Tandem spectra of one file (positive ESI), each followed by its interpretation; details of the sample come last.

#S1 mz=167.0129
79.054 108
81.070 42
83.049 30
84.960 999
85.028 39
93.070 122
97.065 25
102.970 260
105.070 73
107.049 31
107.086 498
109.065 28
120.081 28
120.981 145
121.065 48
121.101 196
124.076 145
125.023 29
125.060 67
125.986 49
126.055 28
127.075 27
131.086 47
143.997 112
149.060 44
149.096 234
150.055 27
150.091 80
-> Reads as calcium adduct ion (CaC5H7N2O2+). A better scan would help confirm this. Confidence 0.87. tR 2.7 min.

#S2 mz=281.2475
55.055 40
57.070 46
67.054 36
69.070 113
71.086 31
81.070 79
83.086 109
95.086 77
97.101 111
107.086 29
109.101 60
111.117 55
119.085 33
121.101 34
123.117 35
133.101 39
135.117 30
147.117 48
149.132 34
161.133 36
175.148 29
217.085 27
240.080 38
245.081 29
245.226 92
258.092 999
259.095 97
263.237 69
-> Composition C18H33O2+; not identified further. Some main peaks are unassigned, so the spectrum may be mixed. tR 2.7 min.

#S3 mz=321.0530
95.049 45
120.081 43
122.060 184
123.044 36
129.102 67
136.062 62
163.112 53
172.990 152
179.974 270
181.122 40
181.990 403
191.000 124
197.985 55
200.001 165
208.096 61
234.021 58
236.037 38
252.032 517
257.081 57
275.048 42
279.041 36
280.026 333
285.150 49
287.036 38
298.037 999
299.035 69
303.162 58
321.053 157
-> Reads as iron adduct ion (FeC13H17N2O4+). Confidence 0.72. tR 2.7 min.

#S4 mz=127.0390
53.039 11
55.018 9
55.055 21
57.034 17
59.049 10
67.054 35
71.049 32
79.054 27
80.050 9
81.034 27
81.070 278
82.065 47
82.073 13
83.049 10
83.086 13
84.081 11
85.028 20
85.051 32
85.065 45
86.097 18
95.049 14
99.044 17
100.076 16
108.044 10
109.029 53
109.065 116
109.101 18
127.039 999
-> Composition C6H7O3+; not identified further. tR 2.7 min.

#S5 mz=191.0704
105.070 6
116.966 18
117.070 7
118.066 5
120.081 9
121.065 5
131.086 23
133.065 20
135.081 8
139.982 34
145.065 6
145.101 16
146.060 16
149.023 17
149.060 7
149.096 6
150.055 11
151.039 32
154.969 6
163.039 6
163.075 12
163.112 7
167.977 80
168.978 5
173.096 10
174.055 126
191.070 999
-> Composition C11H11O3+; not identified further. A better scan would help confirm this. tR 2.8 min.

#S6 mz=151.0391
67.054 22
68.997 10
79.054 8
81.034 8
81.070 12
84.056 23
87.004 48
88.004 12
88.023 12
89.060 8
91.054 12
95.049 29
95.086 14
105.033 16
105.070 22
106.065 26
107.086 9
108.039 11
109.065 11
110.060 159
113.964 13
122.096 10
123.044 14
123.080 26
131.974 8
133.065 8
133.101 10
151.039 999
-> Composition C8H7O3+; not identified further. This ion alone may not settle the call. tR 2.8 min.

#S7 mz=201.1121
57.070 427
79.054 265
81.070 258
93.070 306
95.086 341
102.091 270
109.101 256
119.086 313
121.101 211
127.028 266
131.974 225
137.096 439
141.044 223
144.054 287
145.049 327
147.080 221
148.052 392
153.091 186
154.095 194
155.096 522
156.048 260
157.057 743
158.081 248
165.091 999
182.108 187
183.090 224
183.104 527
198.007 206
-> C10H17O4+; most likely C10H16O4 as [M+H]+. No structure assigned. tR 2.8 min.

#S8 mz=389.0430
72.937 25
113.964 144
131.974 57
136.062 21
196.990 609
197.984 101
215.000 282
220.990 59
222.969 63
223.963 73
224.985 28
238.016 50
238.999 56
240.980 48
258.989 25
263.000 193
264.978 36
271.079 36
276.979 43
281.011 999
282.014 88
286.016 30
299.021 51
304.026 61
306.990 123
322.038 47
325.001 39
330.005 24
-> Reads as iron adduct ion (FeC16H17N2O6+). Confidence 0.89. tR 2.8 min.

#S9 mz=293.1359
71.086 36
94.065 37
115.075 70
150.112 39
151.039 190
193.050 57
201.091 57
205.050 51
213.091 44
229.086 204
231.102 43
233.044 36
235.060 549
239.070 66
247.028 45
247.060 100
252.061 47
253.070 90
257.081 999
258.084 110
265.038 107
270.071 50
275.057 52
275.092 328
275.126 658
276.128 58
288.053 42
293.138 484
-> Composition C14H22NaO5+; not identified further. A better scan would help confirm this. Some main peaks are unassigned, so the spectrum may be mixed. tR 2.8 min.

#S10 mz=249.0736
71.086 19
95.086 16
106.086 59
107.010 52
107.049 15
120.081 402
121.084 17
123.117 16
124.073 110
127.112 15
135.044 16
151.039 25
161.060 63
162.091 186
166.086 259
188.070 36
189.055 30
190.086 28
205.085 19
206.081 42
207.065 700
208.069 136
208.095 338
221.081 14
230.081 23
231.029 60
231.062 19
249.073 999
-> Low-mass fragments fit 106.086 C4H12NO2+. Formula: undetermined. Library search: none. tR 2.8 min.

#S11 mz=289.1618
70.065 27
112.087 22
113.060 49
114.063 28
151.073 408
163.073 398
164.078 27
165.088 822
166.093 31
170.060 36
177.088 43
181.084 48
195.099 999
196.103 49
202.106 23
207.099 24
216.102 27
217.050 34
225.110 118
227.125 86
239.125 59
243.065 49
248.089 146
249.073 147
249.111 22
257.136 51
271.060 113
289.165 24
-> C10H21N6O4+; most likely C10H20N6O4 as [M+H]+. No structure assigned. tR 2.9 min.

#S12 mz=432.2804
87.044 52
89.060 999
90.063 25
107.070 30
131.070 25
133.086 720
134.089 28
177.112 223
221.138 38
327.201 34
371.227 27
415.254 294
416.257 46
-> [M+NH4]+ of C18H38O10, probably Nonaethylene glycol, OCCOCCOCCOCCOCCOCCOCCOCCOCCO. Class: Organooxygen compounds. Confidence 0.88. tR 2.9 min.
Peak assignments: m/z 87.044 C4H7O2+ | m/z 89.060 C4H9O2+ (*CCOCCO) | m/z 133.086 C6H13O3+ (*CCOCCOCCO) | m/z 177.112 C8H17O4+ (*CCOCCOCCOCCO) | m/z 415.254 C18H39O10+
Candidates for C18H38O10 [M+NH4]+, with the chance of each: Nonaethylene glycol, OCCOCCOCCOCCOCCOCCOCCOCCOCCO (0.88) | something else (0.12)

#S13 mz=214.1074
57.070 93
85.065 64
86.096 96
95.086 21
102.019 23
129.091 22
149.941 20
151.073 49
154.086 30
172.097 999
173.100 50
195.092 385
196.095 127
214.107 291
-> C10H16NO4+; most likely C10H15NO4 as [M+H]+. No structure assigned. Confidence 0.86. tR 2.9 min.
Peak assignments: m/z 57.070 C4H9+ | m/z 85.065 C5H9O+ | m/z 86.096 C5H12N+ | m/z 172.097 C8H14NO3+ | m/z 214.107 precursor

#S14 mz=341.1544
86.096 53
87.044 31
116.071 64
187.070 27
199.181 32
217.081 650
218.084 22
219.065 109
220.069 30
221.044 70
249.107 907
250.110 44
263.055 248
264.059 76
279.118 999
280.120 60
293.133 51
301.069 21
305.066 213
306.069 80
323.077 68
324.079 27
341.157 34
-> C11H22N6NaO5+; most likely C11H22N6O5 as [M+Na]+. No structure assigned. A better scan would help confirm this. Confidence 0.71. tR 2.9 min.
Peak assignments: m/z 86.096 C5H12N+ | m/z 116.071 C5H10NO2+ | m/z 217.081 C6H11N5O4+• | m/z 249.107 C8H14N6NaO2+ | m/z 279.118 C9H16N6NaO3+ | m/z 293.133 C10H18N6NaO3+ | m/z 341.157 precursor
Candidates for C11H22N6O5 [M+Na]+, with the chance of each: COCNc1nc(N(CO)COC)nc(N(CO)COC)n1 (0.15) | COCN(CO)c1nc(NCO)nc(N(COC)COC)n1 (0.13) | something else (0.72)

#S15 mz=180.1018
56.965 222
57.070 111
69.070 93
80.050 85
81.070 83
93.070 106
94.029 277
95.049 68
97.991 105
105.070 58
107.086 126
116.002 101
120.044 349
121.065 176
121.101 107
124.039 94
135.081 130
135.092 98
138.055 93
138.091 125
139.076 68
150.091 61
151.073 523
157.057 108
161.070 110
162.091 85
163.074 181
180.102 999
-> Composition C10H14NO2+; not identified further. Confidence 1.00. tR 2.9 min.
Peak assignments: m/z 57.070 C4H9+ | m/z 69.070 C5H9+ | m/z 80.050 C5H6N+ | m/z 81.070 C6H9+ | m/z 93.070 C7H9+ | m/z 94.029 C5H4NO+ | m/z 95.049 C6H7O+ | m/z 105.070 C8H9+ | m/z 107.086 C8H11+ | m/z 120.044 C7H6NO+ | m/z 121.065 C8H9O+ | m/z 124.039 C6H6NO2+ | m/z 135.081 C9H11O+ | m/z 138.055 C7H8NO2+ | m/z 138.091 C8H12NO+ | m/z 139.076 C8H11O2+ | m/z 150.091 C9H12NO+ | m/z 162.091 C10H12NO+ | m/z 163.074 C10H11O2+ | m/z 180.102 precursor

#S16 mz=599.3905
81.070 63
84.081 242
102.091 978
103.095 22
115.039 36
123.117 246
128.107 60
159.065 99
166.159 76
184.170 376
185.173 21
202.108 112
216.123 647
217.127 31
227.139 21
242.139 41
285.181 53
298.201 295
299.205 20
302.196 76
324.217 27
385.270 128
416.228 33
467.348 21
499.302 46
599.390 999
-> Ranked ion formulas (unconfirmed): C31H55N2O9+ (98% of fragment height). Assuming C31H55N2O9+: fragments: 499.302 C25H43N2O8+, 385.270 C20H37N2O5+, 302.196 C15H28NO5+, 298.201 C16H28NO4+, 285.181 C14H25N2O4+, 242.139 C12H20NO4+, 216.123 C10H18NO4+, 202.108 C9H16NO4+, 184.170 C11H22NO+, 166.159 C11H20N+, 159.065 C7H11O4+, 128.107 C7H14NO+, 123.117 C9H15+, 102.091 C5H12NO+, 84.081 C5H10N+, 81.070 C6H9+. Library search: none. tR 2.9 min.

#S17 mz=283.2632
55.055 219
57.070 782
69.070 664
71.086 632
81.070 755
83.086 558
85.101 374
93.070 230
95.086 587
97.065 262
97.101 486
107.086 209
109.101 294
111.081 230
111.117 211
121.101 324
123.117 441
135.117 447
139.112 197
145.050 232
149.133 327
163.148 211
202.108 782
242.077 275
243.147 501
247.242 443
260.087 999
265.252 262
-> Composition C18H35O2+; not identified further. Class: Fatty Acyls. Confidence 1.00. tR 2.9 min.
Peak assignments: m/z 55.055 C4H7+ | m/z 57.070 C4H9+ | m/z 69.070 C5H9+ | m/z 71.086 C5H11+ | m/z 81.070 C6H9+ | m/z 83.086 C6H11+ | m/z 85.101 C6H13+ | m/z 93.070 C7H9+ | m/z 95.086 C7H11+ | m/z 97.065 C6H9O+ | m/z 97.101 C7H13+ | m/z 107.086 C8H11+ | m/z 109.101 C8H13+ | m/z 111.081 C7H11O+ | m/z 111.117 C8H15+ | m/z 123.117 C9H15+ | m/z 135.117 C10H15+ | m/z 139.112 C9H15O+ | m/z 149.133 C11H17+ | m/z 247.242 C18H31+ | m/z 265.252 C18H33O+

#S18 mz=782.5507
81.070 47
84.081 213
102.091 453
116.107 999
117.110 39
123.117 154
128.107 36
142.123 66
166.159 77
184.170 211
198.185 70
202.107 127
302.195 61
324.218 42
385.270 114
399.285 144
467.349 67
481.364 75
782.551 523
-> Low-mass fragments fit 166.159 C11H20N+, 142.123 C8H16NO+, 123.117 C9H15+, 116.107 C6H14NO+, 102.091 C5H12NO+, 84.081 C5H10N+. Often a marker: 84.081 (lysine or pipecolate immonium); isomers are possible. Formula: undetermined. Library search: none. tR 2.9 min.

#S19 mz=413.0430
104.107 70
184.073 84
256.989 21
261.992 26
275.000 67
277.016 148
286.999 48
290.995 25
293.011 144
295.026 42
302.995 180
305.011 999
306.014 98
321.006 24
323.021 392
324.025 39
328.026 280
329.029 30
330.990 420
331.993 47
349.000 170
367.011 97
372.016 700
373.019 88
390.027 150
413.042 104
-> Reads as iron adduct ion (FeC18H17N2O6+). Confidence 0.66. tR 2.9 min.

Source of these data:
Source: Alternaria
Mass spectrometer: Q Exactive
Preparation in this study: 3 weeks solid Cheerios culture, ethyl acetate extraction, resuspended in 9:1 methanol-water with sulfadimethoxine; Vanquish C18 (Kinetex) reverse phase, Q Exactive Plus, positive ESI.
Extract: ethyl acetate
Time: 3 weeks
Material: fungal culture extract
Method: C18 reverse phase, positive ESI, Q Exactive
Study: Chemical and Genetic Fungal Diversity
MassIVE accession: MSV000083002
